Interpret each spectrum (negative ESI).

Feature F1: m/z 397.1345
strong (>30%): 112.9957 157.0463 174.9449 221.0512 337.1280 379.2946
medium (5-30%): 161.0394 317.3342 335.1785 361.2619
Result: The ion is C15H25O12-. This scan alone may not settle the call. Much of the strong signal is not assigned to this ion. Retention 26.2 min. CE 35.

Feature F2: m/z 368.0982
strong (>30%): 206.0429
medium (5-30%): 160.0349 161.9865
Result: Best ion formula, uncertain: C16H18NO9-. Retention 26.3 min. CE 35.

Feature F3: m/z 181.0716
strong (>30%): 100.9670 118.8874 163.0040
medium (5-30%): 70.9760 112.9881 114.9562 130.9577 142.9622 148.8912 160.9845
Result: Best ion formula, uncertain: C6H13O6-. Much of the strong signal is not assigned to this ion. Retention 26.5 min. CE 35.

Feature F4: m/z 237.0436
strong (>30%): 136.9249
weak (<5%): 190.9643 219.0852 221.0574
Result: Likely inorganic or metal-containing ion. Retention 26.5 min. CE 35.

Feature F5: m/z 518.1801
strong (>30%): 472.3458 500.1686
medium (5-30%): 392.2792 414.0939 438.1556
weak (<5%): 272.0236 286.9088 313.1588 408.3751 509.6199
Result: Best ion formula, uncertain: C19H33O16-. What was isolated is the M+1 isotope of that ion. The spectrum may be mixed. Retention 26.7 min. CE 35.

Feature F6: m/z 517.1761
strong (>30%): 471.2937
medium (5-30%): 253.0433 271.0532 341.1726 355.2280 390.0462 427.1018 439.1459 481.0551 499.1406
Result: Best ion formula, uncertain: C19H33O16-. This scan alone may not settle the call. Much of the strong signal is not assigned to this ion. The spectrum may be mixed. Retention 26.9 min. CE 35.

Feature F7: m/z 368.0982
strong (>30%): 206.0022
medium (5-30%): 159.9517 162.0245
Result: The ion is C16H18NO9-. This scan alone may not settle the call. Retention 26.9 min. CE 35.

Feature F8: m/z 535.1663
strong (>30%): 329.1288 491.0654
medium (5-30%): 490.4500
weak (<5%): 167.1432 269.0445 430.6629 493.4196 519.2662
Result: Best ion formula, uncertain: C22H31O15-. Another ion of the same compound would help confirm this. Retention 27.0 min. CE 35.

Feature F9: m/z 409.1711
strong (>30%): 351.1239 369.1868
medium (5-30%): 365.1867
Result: The ion is C17H29O11-. This scan alone may not settle the call. Much of the strong signal is not assigned to this ion. Retention 27.1 min. CE 35.

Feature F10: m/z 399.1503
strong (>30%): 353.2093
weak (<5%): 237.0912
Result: Best ion formula, uncertain: C15H27O12-. This scan alone may not settle the call. Much of the strong signal is not assigned to this ion. Retention 27.4 min. CE 35.

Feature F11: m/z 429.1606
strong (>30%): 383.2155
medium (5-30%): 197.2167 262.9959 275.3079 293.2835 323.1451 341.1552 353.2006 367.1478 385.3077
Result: Best ion formula, uncertain: C16H29O13-. Another ion of the same compound would help confirm this. Much of the strong signal is not assigned to this ion. Retention 27.5 min. CE 35.

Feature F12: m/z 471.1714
strong (>30%): 353.1808 [C15H29O9-] 427.2194
medium (5-30%): 425.1621 426.2556
Result: Best ion formula, uncertain: C18H31O14-. Retention 27.5 min. CE 35.
Structure candidates, most likely first: 0.09 CC1OC(OC2C(O)OC(CO)C(O)C2OC2OC(C)C(O)C(O)C2O)C(O)C(O)C1O as [M-H]- | 0.06 Lentztrehalose C, CC(C)(O)C1COC2C(CO)OC(OC3OC(CO)C(O)C(O)C3O)C(O)C2O1 as [M+HCOO]- | 0.85 none of these

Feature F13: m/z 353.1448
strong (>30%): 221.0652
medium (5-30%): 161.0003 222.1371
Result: Best ion formula, uncertain: C14H25O10-. This scan alone may not settle the call. Retention 27.6 min. CE 35.

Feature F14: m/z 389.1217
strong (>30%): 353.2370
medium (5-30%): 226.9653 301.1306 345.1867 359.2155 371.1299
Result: The ion is C14H26ClO10-. Another ion of the same compound would help confirm this. Much of the strong signal is not assigned to this ion. Retention 27.6 min. CE 35.

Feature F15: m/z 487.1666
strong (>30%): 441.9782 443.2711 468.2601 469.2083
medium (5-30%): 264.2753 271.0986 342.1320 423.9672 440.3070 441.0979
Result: Best ion formula, uncertain: C18H31O15-. Much of the strong signal is not assigned to this ion. Retention 27.8 min. CE 35.

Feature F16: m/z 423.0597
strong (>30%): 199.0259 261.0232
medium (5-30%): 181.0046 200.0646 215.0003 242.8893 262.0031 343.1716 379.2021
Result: The ion is C15H19O12S-. This scan alone may not settle the call. Retention 27.9 min. CE 35.

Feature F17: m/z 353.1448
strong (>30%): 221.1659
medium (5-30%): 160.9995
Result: Best ion formula, uncertain: C14H25O10-. This scan alone may not settle the call. Much of the strong signal is not assigned to this ion. Retention 28.0 min. CE 35.

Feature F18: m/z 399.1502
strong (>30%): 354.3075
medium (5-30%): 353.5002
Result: Best ion formula, uncertain: C15H27O12-. Another ion of the same compound would help confirm this. Much of the strong signal is not assigned to this ion. Retention 28.0 min. CE 35.

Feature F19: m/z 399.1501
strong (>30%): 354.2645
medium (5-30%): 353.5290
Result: Best ion formula, uncertain: C15H27O12-. Another ion of the same compound would help confirm this. Much of the strong signal is not assigned to this ion. Retention 28.1 min. CE 35.

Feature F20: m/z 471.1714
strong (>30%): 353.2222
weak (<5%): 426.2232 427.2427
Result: Best ion formula, uncertain: C18H31O14-. This scan alone may not settle the call. Much of the strong signal is not assigned to this ion. Retention 28.1 min. CE 35.

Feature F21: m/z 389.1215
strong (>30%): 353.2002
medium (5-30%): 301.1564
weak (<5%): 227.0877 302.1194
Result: Best ion formula, uncertain: C14H26ClO10-. Another ion of the same compound would help confirm this. Much of the strong signal is not assigned to this ion. Retention 28.2 min. CE 35.

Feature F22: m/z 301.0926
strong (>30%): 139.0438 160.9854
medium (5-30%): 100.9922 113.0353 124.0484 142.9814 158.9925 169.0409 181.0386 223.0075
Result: Best ion formula, uncertain: C13H17O8-. Another ion of the same compound would help confirm this. Much of the strong signal is not assigned to this ion. Retention 28.3 min. CE 35.

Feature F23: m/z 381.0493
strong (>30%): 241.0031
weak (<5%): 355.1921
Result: Ranked ion formulas (unconfirmed): C13H17O11S- (61% of fragment height). If right, neutral C13H18O11S, [M-H]-. Retention 28.3 min. CE 35.

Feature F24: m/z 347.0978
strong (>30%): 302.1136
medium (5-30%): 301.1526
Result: Best ion formula, uncertain: C14H19O10-. This scan alone may not settle the call. Much of the strong signal is not assigned to this ion. Retention 28.3 min. CE 35.

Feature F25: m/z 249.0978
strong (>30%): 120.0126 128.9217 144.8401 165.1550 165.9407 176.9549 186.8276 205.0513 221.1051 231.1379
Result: Best ion formula, uncertain: C10H17O7-. Much of the strong signal is not assigned to this ion. Retention 28.5 min. CE 35.

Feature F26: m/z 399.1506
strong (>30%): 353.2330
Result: Best ion formula, uncertain: C15H27O12-. Another ion of the same compound would help confirm this. Much of the strong signal is not assigned to this ion. Retention 28.7 min. CE 35.

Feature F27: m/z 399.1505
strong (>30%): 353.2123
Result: The ion is C15H27O12-. This scan alone may not settle the call. Much of the strong signal is not assigned to this ion. Retention 29.3 min. CE 35.

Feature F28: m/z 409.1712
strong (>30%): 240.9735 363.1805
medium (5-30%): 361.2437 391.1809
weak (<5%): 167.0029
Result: The ion is C17H29O11-. This scan alone may not settle the call. Much of the strong signal is not assigned to this ion. Retention 29.3 min. CE 35.

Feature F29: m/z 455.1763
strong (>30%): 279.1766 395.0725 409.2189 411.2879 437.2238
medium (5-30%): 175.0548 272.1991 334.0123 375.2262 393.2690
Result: Best ion formula, uncertain: C18H31O13-. Another ion of the same compound would help confirm this. Much of the strong signal is not assigned to this ion. Retention 29.4 min. CE 35.

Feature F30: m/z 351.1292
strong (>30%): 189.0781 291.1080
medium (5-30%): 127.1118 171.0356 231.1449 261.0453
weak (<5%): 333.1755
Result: The ion is C14H23O10-. This scan alone may not settle the call. Retention 29.5 min. CE 35.

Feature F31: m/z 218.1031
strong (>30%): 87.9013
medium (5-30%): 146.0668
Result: Best ion formula, uncertain: C9H16NO5-. This scan alone may not settle the call. Much of the strong signal is not assigned to this ion. Retention 29.5 min. CE 35.

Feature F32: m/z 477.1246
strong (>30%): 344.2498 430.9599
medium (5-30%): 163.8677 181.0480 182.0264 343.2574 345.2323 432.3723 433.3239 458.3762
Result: Best ion formula, uncertain: C19H25O14-. Much of the strong signal is not assigned to this ion. Retention 29.5 min. CE 35.

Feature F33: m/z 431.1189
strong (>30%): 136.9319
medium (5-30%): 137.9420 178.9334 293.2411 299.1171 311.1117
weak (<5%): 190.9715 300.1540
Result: Best ion formula, uncertain: C18H23O12-. Another ion of the same compound would help confirm this. Much of the strong signal is not assigned to this ion. Retention 29.6 min. CE 35.

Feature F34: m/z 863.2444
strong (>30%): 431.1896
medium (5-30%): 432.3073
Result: Best ion formula, uncertain: C36H47O24-. Another ion of the same compound would help confirm this. Retention 29.7 min. CE 35.

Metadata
Listed for the study as a whole: Petroselinum crispum, blank sample
Acquired on: LTQ-FT (Thermo Fisher Scientific)
Sample: cultivar: Paramount; tissue: root; treatment: cultivation shelf grown; organism: Petroselinum crispum
Study: LC-MS analysis of parsley
Accession: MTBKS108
